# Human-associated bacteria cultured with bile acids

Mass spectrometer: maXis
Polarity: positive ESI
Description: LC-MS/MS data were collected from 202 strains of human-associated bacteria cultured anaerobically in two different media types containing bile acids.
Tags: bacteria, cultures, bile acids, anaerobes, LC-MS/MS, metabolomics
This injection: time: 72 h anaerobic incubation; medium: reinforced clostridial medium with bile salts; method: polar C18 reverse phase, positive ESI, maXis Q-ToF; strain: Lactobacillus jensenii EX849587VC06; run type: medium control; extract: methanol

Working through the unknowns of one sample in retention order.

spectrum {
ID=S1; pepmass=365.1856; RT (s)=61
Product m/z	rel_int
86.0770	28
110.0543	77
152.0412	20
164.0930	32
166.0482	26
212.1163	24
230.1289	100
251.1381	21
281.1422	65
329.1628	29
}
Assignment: Losses from the precursor: 2 H2O to 329.1628. No confident formula. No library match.

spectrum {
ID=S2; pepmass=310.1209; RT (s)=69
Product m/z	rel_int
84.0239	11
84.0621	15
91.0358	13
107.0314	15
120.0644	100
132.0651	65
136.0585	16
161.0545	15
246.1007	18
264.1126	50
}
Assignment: Small ions: 132.0651 C5H10NO3+. No confident formula. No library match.

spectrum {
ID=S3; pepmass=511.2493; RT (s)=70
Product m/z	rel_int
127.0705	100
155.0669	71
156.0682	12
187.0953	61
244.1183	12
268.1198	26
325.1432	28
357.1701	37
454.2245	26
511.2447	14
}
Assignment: Ion C22H35N6O8+, likely [M+H]+ of C22H34N6O8; structure open. Likely class: Polypeptides. A better scan would help confirm this. Confidence 0.85.
Ranked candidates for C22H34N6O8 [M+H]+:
- CC(NC(=O)C1CCCN1C(=O)CNC(=O)C1CC(O)CN1C(=O)C1CCCN1C(=O)CN)C(=O)O, p=45%
- something else, p=55%
Peaks:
- 268.1198: C14H14N5O+

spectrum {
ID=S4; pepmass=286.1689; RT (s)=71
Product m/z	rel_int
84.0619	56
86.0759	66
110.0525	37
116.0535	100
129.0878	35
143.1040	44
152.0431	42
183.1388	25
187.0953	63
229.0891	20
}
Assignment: No confident formula. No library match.

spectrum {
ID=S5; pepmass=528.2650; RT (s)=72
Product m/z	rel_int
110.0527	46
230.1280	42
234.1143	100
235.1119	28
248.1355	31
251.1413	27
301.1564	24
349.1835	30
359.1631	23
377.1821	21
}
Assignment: Tentative composition C23H38N5O9+. A better scan would help confirm this. Confidence 0.73.
Ranked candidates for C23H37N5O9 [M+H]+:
- CC(C)CC(NCC(=O)C(O)C(O)C(O)CO)C(=O)NC(Cc1cnc[nH]1)C(=O)N1CCCC1C(=O)O (in silico), p=11%
- something else, p=89%
Peaks:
- 301.1564: C17H21N2O3+
- 251.1413: C16H17N3+•
- 248.1355: C8H18N5O4+
- 235.1119: C17H15O+
- 234.1143: C16H14N2+•
- 230.1280: C13H16N3O+

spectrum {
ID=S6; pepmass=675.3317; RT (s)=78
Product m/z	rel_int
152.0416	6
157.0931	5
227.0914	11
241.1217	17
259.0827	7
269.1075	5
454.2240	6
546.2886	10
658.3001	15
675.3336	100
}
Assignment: Ion C27H47N8O12+, likely [M+H]+ of C27H46N8O12; structure open. A better scan would help confirm this. Confidence 0.81.
Ranked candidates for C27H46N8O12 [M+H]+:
- CC(C)CC(NC(=O)C(CCC(=O)O)NC(=O)C(N)CCCN=C(N)N)C(=O)NC(CCC(=O)O)C(=O)NC(CCC(=O)O)C(=O)O, p=13%
- CCC(C)C(NC(=O)C(CCC(=O)O)NC(=O)C(N)CCCNC(=N)N)C(=O)NC(CCC(=O)O)C(=O)NC(CCC(=O)O)C(=O)O (in silico), p=4%
- something else, p=83%
Peaks:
- 675.3336: C27H47N8O12+ (precursor)
- 546.2886: C22H40N7O9+
- 269.1075: C19H13N2+
- 241.1217: C16H17O2+

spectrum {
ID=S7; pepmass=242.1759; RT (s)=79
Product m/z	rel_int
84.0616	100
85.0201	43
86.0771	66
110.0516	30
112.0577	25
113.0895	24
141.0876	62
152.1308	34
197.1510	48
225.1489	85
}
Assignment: Tentative composition C13H24NO3+. Some main peaks are unassigned, so the spectrum may be mixed.

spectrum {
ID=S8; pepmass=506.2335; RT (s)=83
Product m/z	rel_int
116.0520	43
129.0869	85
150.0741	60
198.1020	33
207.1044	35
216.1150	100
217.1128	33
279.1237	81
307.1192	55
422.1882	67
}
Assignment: Tentative composition C21H36N3O11+. A better scan would help confirm this. Confidence 0.79.
Peaks:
- 422.1882: C17H30N2O10+•
- 279.1237: C15H19O5+
- 216.1150: C14H16O2+•
- 207.1044: C15H13N+•
- 198.1020: C12H12N3+

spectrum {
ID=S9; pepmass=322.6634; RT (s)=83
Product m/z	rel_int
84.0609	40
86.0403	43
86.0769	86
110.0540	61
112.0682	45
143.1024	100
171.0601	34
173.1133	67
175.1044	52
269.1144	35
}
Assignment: No confident formula. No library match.

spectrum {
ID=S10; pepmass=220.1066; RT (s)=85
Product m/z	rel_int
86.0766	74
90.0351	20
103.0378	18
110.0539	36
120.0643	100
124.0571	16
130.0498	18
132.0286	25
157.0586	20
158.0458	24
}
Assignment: No confident formula. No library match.

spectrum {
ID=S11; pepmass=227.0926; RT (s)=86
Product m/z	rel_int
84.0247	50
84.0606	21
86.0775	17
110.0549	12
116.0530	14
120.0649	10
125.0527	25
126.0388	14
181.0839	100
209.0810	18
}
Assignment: Losses from the precursor: H2O to 209.0810. No confident formula. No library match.

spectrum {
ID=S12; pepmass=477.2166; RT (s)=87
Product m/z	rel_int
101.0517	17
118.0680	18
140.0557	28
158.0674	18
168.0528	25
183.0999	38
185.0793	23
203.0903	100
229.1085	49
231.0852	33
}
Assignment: Tentative composition C19H33N4O10+. A better scan would help confirm this. Confidence 0.61.
Peaks:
- 229.1085: C12H13N4O+
- 185.0793: C7H11N3O3+•
- 183.0999: C8H13N3O2+•
- 168.0528: C7H8N2O3+•
- 140.0557: C3H10NO5+

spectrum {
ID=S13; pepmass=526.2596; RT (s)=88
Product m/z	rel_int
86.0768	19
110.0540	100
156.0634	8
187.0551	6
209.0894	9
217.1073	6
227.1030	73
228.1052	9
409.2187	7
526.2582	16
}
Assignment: Tentative composition C22H36N7O8+. A better scan would help confirm this. Some main peaks are unassigned, so the spectrum may be mixed.

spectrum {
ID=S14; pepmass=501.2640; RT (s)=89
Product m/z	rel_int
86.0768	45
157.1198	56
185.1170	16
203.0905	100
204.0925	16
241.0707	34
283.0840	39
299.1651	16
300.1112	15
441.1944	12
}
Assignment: Tentative composition C21H37N6O8+. A better scan would help confirm this. Confidence 0.58.
Ranked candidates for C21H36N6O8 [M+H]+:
- CC(C)CC(NC(=O)C(C)N)C(=O)NC(CC(N)=O)C(=O)NC(CO)C(=O)N1CCCC1C(=O)O, p=8%
- CCC(C)C(N)C(=O)NC(C)C(=O)NCC(=O)NCC(=O)N1CCCC1C(=O)NC(CO)C(=O)O, p=5%
- something else, p=87%
Peaks:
- 203.0905: C9H15O5+
- 185.1170: C10H17O3+

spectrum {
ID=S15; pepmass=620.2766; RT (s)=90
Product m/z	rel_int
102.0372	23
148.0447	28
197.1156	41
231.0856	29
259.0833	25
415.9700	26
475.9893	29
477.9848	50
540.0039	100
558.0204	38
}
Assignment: Ion formula C25H42N5O13+; adduct and structure open. A better scan would help confirm this. Some main peaks are unassigned, so the spectrum may be mixed.
